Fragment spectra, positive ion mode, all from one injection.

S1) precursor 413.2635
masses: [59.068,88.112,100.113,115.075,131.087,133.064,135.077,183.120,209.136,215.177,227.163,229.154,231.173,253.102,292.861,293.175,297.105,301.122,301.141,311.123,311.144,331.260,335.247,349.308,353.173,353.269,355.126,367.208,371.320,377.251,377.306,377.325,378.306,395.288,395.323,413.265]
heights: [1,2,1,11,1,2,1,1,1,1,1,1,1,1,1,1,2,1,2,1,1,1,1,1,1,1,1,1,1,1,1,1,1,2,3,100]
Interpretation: Low-mass fragments fit 88.112 C5H14N+. RT = 55 s

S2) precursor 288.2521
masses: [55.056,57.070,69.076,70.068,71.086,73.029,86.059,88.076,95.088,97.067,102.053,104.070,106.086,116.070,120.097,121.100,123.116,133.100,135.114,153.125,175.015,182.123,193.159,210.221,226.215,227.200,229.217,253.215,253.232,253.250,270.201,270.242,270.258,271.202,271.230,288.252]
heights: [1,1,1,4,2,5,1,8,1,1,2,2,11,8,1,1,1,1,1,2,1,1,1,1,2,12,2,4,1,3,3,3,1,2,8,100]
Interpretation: Precursor loses H2O to 270.242, H2O + NH3 to 253.215. Tentatively Lauryl diethanolamide, CCCCCCCCCCCC(=O)N(CCO)CCO or a related isomer (C16H33NO3, [M+H]+). Class: Fatty Acyls. RT = 56 s.
Candidates for C16H33NO3 [M+H]+, with the chance of each: Lauryl diethanolamide, CCCCCCCCCCCC(=O)N(CCO)CCO (0.58) | not listed (0.42)

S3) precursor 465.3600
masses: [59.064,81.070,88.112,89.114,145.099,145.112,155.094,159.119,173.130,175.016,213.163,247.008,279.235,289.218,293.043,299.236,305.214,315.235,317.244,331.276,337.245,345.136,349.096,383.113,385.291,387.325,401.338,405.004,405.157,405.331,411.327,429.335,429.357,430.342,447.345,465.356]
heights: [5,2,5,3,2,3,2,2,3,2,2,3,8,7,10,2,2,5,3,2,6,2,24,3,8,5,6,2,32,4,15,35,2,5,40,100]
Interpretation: Precursor loses 3 H2O to 411.327. Tentative composition C28H49O5+. This scan alone may not settle the call. RT = 57 s

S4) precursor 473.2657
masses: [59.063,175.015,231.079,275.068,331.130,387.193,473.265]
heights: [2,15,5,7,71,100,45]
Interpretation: Ranked ion formulas (unconfirmed): C29H38NaO4+ (83% of fragment height). RT = 57 s

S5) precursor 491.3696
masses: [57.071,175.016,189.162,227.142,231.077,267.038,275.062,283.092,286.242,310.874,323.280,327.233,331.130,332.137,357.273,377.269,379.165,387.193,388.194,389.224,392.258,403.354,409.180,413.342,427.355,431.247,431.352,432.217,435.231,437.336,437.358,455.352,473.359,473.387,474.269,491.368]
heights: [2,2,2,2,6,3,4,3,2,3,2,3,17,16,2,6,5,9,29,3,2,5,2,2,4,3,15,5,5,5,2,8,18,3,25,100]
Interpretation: Precursor loses H2O to 473.359, 3 H2O to 437.336, CH2O2 + H2O to 427.355. Low-mass fragments fit 57.071 C4H9+. RT = 57 s

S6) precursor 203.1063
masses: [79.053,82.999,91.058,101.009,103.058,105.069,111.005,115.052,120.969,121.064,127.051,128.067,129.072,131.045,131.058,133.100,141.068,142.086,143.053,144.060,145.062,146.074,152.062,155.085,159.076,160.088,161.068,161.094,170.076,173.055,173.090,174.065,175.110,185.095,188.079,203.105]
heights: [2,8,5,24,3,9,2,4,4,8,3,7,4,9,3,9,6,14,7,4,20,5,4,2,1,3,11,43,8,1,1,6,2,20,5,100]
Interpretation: Precursor loses H2O to 185.095, C2H2O to 161.094. Ion formula C13H15O2+; adduct and structure open. This scan alone may not settle the call. RT = 58 s

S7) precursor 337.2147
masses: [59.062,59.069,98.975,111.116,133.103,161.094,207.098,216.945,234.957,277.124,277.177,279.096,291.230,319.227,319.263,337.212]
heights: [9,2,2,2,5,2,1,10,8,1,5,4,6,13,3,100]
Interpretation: Tentative composition C18H34KO3+. This ion alone may not settle the call. RT = 59 s

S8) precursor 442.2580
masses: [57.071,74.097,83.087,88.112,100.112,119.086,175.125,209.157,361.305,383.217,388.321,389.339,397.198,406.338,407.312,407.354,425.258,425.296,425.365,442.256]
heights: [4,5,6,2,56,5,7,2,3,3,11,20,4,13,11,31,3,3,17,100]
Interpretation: Low-mass fragments fit 119.086 C9H11+, 100.112 C6H14N+, 74.097 C4H12N+. RT = 59 s

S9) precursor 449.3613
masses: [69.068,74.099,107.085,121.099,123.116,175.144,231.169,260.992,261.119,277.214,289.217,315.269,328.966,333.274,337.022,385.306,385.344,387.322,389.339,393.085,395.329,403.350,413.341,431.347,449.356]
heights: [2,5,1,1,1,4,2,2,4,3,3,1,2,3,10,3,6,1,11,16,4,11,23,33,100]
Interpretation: Precursor loses 2 H2O to 413.341, 3 H2O to 395.329, C2H4O2 to 389.339, CH2O2 + H2O to 385.344. RT = 59 s

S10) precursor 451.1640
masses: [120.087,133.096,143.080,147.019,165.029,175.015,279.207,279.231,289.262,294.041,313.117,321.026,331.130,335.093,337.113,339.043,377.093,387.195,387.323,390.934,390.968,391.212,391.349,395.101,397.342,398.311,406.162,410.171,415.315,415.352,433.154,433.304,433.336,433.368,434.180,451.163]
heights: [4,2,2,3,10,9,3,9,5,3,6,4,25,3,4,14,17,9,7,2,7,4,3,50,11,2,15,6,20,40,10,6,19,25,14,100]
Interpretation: Precursor loses H2O to 433.154, C4H8 to 395.101. Peaks explained: 433.154 C23H22ClN6O+, 395.101 C19H16ClN6O2+, 377.093 C19H14ClN6O+. Tentative composition C23H24ClN6O2+. RT = 59 s

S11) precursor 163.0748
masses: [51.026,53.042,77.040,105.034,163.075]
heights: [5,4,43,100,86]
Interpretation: Tentative composition C10H11O2+. May be an in-source fragment. RT = 61 s

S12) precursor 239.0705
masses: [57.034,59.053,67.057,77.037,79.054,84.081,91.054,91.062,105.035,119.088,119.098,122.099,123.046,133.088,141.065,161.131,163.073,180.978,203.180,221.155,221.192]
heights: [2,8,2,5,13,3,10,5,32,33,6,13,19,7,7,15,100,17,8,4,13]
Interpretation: Ion formula C15H11O3+; adduct and structure open. This scan alone may not settle the call. Some main peaks are unassigned, so the spectrum may be mixed. RT = 61 s

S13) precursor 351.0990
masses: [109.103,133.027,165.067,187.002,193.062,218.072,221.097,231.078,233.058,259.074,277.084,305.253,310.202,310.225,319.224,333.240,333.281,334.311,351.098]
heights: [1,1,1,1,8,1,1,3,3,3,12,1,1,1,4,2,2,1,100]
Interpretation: Tentative composition C19H20KO4+. This ion alone may not settle the call. RT = 62 s

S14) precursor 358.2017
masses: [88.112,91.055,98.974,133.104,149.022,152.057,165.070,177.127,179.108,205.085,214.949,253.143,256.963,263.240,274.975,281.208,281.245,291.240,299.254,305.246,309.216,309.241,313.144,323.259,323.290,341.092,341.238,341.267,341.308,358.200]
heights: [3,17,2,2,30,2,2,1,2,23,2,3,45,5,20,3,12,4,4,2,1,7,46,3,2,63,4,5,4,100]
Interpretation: Precursor loses C2H7N to 313.144. Low-mass fragments fit 91.055 C7H7+. RT = 62 s

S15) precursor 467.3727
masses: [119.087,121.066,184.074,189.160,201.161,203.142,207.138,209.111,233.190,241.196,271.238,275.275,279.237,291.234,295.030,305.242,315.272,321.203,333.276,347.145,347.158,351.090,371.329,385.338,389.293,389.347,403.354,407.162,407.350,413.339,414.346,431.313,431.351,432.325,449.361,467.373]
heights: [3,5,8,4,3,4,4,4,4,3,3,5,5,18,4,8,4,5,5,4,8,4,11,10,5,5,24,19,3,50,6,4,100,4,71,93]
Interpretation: Precursor loses H2O to 449.361, 2 H2O to 431.351, 3 H2O to 413.339, CH2O2 + H2O to 403.354. Tentative composition C28H51O5+. This scan alone may not settle the call. RT = 62 s

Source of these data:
Organism: Homo sapiens
Preparation in this study: Serum lipid extraction.
Material: serum
Method: LC-QTOF positive mode
Clinical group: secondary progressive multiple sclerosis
Dataset: Metabolomics Workbench ST000688 - GNPS - Biomarkers for different types of Multiple Scelerosis (MS) (BMS vs SPMS lipidomics)
Tags: Metabolomics Workbench, ST000688, MS analysis
